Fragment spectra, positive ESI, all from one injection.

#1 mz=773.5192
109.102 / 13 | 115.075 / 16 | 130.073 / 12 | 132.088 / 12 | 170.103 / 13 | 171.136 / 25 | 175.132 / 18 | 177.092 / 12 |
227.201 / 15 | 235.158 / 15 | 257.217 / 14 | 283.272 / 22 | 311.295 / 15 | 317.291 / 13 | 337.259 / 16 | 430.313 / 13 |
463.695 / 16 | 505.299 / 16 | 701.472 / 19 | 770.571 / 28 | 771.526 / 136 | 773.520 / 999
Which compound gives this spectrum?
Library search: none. Formula: undetermined. By mass alone: 115.075 C6H11O2+. Retention 7.5 min.

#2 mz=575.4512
171.137 / 947 [C10H19O2+] | 172.141 / 102 | 199.168 / 999 [C12H23O2+] | 200.172 / 122 | 227.199 / 969 [C14H27O2+] | 228.202 / 140 | 255.232 / 959 | 256.234 / 121
What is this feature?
[M+H]+ of C32H62O8; probably CCCCCCCCCCCC(=O)OCCOCCOCCOCCOCCOC(=O)CCCCCCCCC or a near isomer. Retention 7.4 min.
Structure candidates for C32H62O8 [M+H]+, most likely first: CCCCCCCCCCCC(=O)OCCOCCOCCOCCOCCOC(=O)CCCCCCCCC 0.70; not listed 0.30

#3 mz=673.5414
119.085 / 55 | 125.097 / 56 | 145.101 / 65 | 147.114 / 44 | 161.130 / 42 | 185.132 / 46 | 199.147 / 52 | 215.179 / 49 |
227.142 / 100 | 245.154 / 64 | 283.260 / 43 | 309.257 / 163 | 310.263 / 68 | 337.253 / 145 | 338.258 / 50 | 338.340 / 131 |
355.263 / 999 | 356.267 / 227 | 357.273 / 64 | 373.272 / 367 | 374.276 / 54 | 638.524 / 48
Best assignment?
Ion C42H73O6+, likely [M+H]+ of C42H72O6; structure open. Retention 7.4 min.

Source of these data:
Sample origin: Homo sapiens
Instrument: maXis
Material: feces (swab extract)
Extract: 90% ethanol
Project: AMG 500 09202016
